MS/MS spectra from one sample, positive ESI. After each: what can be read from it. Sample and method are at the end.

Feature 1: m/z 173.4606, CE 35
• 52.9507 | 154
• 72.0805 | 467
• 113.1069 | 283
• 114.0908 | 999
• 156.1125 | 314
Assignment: No confident formula. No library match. The spectrum may be mixed. Retention time: 437 s.

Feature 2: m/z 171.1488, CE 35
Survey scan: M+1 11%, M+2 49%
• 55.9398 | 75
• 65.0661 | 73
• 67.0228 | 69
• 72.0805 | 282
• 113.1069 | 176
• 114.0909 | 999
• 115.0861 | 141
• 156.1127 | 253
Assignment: Neutral losses: C4H8 to 115.0861. Assigned ions: 114.0909 C6H12NO+, 113.1069 C6H13N2+, 72.0805 C4H10N+. Likely formula C9H18N2O ([M+H]+, ion C9H19N2O+). Estimated probability 0.87. Retention time: 438 s.
Structure candidates for C9H18N2O [M+H]+, most likely first: N-[4-(prop-2-enylamino)butyl]acetamide, C=CCNCCCCNC(C)=O 9% | N-[4-(prop-1-en-2-ylamino)butyl]acetamide, C=C(C)NCCCCNC(C)=O 5% | none of these 86%

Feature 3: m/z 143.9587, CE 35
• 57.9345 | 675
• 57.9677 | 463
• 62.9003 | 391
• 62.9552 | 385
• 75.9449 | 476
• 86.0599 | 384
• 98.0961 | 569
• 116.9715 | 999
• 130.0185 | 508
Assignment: Likely inorganic or metal-containing ion. Estimated probability 0.65. Retention time: 438 s.

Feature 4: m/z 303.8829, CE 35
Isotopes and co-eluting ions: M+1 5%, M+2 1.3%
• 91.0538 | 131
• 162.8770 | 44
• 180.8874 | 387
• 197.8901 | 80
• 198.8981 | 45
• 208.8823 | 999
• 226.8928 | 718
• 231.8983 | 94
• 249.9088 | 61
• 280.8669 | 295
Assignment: Likely inorganic or metal-containing ion. Estimated probability 0.80. Retention time: 438 s.

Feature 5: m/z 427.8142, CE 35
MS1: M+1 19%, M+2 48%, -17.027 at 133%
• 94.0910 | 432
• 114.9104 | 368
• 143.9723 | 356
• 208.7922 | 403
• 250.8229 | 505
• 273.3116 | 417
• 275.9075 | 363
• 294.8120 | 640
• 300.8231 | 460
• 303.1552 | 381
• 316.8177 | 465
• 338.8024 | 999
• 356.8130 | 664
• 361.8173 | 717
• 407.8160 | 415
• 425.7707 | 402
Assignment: Likely inorganic or metal-containing ion. Estimated probability 0.65. Retention time: 439 s.

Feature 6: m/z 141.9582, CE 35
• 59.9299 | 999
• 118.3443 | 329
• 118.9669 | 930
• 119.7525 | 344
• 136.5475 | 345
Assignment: Likely inorganic or metal-containing ion. A better scan would help confirm this. Estimated probability 0.78. The spectrum may be mixed. Retention time: 439 s.

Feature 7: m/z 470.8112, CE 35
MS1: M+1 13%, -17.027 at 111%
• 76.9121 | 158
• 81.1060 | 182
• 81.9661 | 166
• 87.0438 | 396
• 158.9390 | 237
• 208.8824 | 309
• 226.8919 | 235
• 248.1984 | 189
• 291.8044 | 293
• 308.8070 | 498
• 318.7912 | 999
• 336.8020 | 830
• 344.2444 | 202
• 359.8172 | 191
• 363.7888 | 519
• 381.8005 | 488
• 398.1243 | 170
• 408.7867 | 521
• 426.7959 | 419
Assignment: Likely inorganic or metal-containing ion. Estimated probability 0.80. Retention time: 440 s.

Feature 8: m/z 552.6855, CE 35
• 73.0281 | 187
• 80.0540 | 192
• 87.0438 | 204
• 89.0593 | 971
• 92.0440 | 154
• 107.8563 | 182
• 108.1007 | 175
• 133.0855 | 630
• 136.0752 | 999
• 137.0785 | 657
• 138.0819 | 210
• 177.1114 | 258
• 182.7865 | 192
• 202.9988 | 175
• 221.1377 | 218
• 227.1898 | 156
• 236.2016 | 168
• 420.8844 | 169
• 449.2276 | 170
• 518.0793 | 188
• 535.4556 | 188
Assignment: No confident formula. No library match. The spectrum may be mixed. Retention time: 440 s.

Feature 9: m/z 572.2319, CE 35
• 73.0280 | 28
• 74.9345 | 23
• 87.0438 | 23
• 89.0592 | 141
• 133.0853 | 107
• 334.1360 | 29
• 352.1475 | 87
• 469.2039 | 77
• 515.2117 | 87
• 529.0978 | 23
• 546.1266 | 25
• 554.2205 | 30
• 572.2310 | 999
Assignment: Fragments: 515.2117 C25H31N4O8+, 469.2039 C22H30N4NaO6+, 133.0853 C6H13O3+, 89.0592 C4H9O2+. Likely formula C25H35N5O9 ([M+Na]+, ion C25H35N5NaO9+). Likely class: Polypeptides. Estimated probability 0.89. The spectrum may be mixed. Retention time: 440 s.

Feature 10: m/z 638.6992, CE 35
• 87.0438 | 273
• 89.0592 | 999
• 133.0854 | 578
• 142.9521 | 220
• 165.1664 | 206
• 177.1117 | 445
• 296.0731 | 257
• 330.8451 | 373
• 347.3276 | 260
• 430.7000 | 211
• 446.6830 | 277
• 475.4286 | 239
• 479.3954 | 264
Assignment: No confident formula. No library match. The spectrum may be mixed. Retention time: 441 s.

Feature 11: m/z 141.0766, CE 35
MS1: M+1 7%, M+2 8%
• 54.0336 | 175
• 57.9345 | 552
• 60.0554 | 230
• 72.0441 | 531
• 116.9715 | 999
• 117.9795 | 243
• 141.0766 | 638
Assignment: Main product ions: 72.0441 C3H6NO+, 54.0336 C3H4N+. Best ion formula, uncertain: C5H9N4O+. Retention time: 442 s.

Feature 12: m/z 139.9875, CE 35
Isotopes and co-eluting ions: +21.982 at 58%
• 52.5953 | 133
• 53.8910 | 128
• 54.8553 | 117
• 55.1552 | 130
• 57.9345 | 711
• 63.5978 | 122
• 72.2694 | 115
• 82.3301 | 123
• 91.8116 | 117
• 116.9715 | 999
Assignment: Likely inorganic or metal-containing ion. A better scan would help confirm this. Estimated probability 0.78. Retention time: 444 s.

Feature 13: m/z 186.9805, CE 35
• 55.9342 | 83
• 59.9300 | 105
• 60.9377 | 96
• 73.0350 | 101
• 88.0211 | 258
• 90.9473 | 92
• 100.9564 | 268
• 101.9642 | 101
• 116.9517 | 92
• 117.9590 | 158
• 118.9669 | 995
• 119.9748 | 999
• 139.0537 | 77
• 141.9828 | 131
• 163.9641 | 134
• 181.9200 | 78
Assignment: Likely inorganic or metal-containing ion. Estimated probability 0.80. The spectrum may be mixed. Retention time: 444 s.

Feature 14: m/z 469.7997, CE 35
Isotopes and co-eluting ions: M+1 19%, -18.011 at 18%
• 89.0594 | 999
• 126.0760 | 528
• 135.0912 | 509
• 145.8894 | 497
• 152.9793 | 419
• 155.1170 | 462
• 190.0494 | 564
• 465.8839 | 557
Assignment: Likely inorganic or metal-containing ion. A better scan would help confirm this. Estimated probability 0.78. Retention time: 445 s.

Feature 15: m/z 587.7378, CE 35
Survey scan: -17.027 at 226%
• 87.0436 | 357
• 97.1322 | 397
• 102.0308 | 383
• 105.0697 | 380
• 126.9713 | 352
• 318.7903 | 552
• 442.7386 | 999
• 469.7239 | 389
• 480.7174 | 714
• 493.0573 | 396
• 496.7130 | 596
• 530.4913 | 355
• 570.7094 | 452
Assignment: Likely inorganic or metal-containing ion. A better scan would help confirm this. Estimated probability 0.78. Retention time: 445 s.

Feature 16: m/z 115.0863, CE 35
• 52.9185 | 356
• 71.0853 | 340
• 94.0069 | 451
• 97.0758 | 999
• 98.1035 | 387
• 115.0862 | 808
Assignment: Neutral losses: H2O to 97.0758. Likely formula C5H10N2O ([M+H]+, ion C5H11N2O+). Retention time: 446 s.

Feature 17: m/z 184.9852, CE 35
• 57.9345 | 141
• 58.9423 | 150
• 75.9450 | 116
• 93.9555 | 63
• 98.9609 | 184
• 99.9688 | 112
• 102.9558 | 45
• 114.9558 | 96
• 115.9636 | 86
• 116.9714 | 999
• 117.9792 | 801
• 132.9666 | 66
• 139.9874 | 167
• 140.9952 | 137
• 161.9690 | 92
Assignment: Likely inorganic or metal-containing ion. Estimated probability 0.80. Retention time: 446 s.

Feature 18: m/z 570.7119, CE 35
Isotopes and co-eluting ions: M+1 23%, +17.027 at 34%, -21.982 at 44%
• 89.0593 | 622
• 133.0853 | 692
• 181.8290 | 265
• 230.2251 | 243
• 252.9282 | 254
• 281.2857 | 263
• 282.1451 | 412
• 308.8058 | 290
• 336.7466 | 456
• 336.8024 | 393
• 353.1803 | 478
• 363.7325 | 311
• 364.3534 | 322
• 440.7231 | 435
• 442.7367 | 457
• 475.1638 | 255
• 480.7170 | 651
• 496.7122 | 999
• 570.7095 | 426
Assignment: Likely inorganic or metal-containing ion. A better scan would help confirm this. Estimated probability 0.78. Retention time: 446 s.

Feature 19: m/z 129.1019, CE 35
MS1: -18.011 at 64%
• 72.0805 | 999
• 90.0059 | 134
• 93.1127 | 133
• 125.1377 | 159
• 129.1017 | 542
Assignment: Likely formula C6H12N2O ([M+H]+, ion C6H13N2O+). Estimated probability 0.85. Retention time: 447 s.

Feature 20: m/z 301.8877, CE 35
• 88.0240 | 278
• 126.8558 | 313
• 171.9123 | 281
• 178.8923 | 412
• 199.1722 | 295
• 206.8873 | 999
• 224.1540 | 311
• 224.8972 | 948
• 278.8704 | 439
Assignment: Likely inorganic or metal-containing ion. Estimated probability 0.80. Retention time: 448 s.

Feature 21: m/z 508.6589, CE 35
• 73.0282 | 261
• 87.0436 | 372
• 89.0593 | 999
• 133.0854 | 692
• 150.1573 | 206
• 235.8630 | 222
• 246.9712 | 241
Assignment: No confident formula. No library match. The spectrum may be mixed. Retention time: 449 s.

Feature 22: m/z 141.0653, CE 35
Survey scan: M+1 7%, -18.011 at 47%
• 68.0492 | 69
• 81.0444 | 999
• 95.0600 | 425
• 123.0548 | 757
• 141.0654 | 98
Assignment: Neutral losses: H2O to 123.0548, CH2O2 to 95.0600, C2H4O2 to 81.0444. Fragments: 123.0548 C6H7N2O+, 95.0600 C5H7N2+, 81.0444 C4H5N2+. [M+H]+ of C6H8N2O2, probably imidazole propionate, O=C(O)CCc1c[nH]cn1. Likely class: Azoles. Estimated probability 0.70. Retention time: 449 s.
Structure candidates for C6H8N2O2 [M+H]+, most likely first: imidazole propionate, O=C(O)CCc1c[nH]cn1 70% | none of these 30%

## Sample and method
Source: Homo sapiens
MS platform: Obitrap ID-X Tribrid
Study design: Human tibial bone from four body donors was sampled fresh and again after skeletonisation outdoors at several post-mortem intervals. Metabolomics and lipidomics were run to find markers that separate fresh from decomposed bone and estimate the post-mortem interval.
Method: HILIC, positive ESI, metabolomics
Time: 872 days post-mortem
Clinical group: deceased body donor
Decomposition stage: Skeletonised
Material: tibial bone
Data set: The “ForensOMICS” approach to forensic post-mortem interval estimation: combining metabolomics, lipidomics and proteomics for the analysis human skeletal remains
